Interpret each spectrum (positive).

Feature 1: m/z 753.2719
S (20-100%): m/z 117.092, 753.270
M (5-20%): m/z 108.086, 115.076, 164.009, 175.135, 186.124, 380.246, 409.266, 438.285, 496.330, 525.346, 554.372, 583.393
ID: By mass alone: 115.076 C6H11O2+. No confident formula. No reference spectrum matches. RT = 7.7 min

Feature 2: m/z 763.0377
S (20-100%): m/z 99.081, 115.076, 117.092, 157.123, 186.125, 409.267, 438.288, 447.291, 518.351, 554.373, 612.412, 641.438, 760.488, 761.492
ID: By mass alone: 157.123 C9H17O2+, 99.081 C6H11O+. No confident formula. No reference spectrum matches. RT = 7.6 min

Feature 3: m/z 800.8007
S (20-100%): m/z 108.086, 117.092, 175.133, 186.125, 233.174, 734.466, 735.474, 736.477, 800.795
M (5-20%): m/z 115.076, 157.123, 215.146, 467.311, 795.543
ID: By mass alone: 157.123 C9H17O2+, 115.076 C6H11O2+. No confident formula. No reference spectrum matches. RT = 7.6 min

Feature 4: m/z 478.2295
S (20-100%): m/z 70.065 [C4H8N+], 120.081 [C8H10N+], 217.119 [C9H17N2O4+]
M (5-20%): m/z 84.045 [C4H6NO+], 84.082 [C5H10N+], 86.098, 110.074, 136.077 [C8H10NO+], 218.120, 229.154, 245.093 [C13H13N2O3+], 262.120 [C13H16N3O3+], 263.107, 297.110 [C13H17N2O6+]
ID: Best ion formula, uncertain: C22H32N5O7+. A better scan would help confirm this. Estimated probability 0.77. RT = 2.3 min

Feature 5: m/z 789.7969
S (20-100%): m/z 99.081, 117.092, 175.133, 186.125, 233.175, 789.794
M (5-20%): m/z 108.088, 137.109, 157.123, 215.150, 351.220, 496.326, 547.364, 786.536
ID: By mass alone: 157.123 C9H17O2+, 117.092 C6H13O2+. No confident formula. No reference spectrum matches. RT = 7.7 min

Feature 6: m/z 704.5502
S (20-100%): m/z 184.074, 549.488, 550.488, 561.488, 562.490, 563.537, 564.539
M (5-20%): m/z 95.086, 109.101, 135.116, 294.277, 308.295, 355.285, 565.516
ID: By mass alone: 109.101 C8H13+, 95.086 C7H11+. No confident formula. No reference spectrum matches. RT = 7.3 min

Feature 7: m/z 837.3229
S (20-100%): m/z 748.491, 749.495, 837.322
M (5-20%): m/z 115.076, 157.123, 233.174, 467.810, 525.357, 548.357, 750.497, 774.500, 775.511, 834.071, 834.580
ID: By mass alone: 157.123 C9H17O2+, 115.076 C6H11O2+. No confident formula. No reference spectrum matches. RT = 8.1 min

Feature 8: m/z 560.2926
S (20-100%): m/z 203.103 [C8H15N2O4+], 217.118 [C9H17N2O4+], 231.098 [C9H15N2O5+]
M (5-20%): m/z 70.066 [C4H8N+], 86.097 [C5H12N+], 218.121, 232.102, 244.132
W (0-5%): m/z 129.102 [C6H13N2O+], 140.072 [C7H10NO2+], 147.078, 185.091, 199.108 [C9H15N2O3+], 330.201
ID: C24H42N5O10+; most likely C24H41N5O10 as [M+H]+. No structure assigned. Estimated probability 0.76. RT = 2.6 min

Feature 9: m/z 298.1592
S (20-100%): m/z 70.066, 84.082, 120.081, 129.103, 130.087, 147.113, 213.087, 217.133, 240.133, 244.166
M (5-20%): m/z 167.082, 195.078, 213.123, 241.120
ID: By mass alone: 167.082 C8H11N2O2+, 130.087 C6H12NO2+, 129.103 C6H13N2O+, 120.081 C8H10N+. No confident formula. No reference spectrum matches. RT = 2.3 min

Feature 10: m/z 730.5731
S (20-100%): m/z 184.075 [C5H15NO4P+], 575.504 [C37H67O4+], 589.555, 590.554 [C38H72NO3+]
M (5-20%): m/z 83.086 [C6H11+], 97.101 [C7H13+], 111.117 [C8H15+], 117.092 [C6H13O2+], 125.131, 175.132, 237.220, 307.298, 576.506, 591.561
ID: The ion is C41H81NO7P+. Class: Glycerophospholipids. A better scan would help confirm this. Estimated probability 0.93. RT = 7.1 min

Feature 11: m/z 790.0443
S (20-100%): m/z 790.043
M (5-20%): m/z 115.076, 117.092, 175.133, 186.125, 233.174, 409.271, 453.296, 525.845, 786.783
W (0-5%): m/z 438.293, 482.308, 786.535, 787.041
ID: By mass alone: 115.076 C6H11O2+. No confident formula. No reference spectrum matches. RT = 8.2 min

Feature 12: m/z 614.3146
S (20-100%): m/z 129.103 [C6H13N2O+], 275.172 [C11H23N4O4+], 614.314 [precursor]
M (5-20%): m/z 84.084, 130.104, 147.075, 242.188, 276.172, 388.254
W (0-5%): m/z 101.071 [C4H9N2O+], 130.051, 258.145, 597.288, 598.292
ID: Best ion formula, uncertain: C26H44N7O10+. Estimated probability 0.77. RT = 1.5 min

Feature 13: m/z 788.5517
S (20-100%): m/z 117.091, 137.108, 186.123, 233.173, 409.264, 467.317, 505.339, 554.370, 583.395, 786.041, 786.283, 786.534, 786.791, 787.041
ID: By mass alone: 137.108 C8H13N2+, 117.091 C6H13O2+. No confident formula. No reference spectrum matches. RT = 8.3 min

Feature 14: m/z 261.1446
S (20-100%): m/z 84.046 [C4H6NO+], 84.081 [C5H10N+], 86.097 [C5H12N+], 120.083, 129.103 [C6H13N2O+], 130.052, 142.051 [C6H8NO3+], 198.112
M (5-20%): m/z 70.066 [C4H8N+], 105.070 [C8H9+], 110.072, 132.100, 169.084, 244.163
ID: Best ion formula, uncertain: C11H21N2O5+. This spectrum alone may not be enough to confirm it. Estimated probability 0.66. RT = 1.5 min

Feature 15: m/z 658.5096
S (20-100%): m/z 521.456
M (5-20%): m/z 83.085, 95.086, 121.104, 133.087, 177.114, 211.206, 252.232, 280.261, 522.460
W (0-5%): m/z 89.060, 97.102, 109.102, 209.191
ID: Best ion formula, uncertain: C33H72NO11+. A better scan would help confirm this. Some main peaks are unassigned, so the spectrum may be mixed. RT = 5.8 min

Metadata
Source: Escherichia coli
Acquired on: impact HD
Preparation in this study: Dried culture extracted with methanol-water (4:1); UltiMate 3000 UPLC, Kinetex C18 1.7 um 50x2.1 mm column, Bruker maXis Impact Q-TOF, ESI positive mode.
Sample metadata: extract: methanol-water (4:1); genotype: carries pCap05 vector with Akkermansia BGC; strain: BL21
Data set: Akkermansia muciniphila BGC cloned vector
Keywords: Gut microbiome, Akkermansia muciniphila
MassIVE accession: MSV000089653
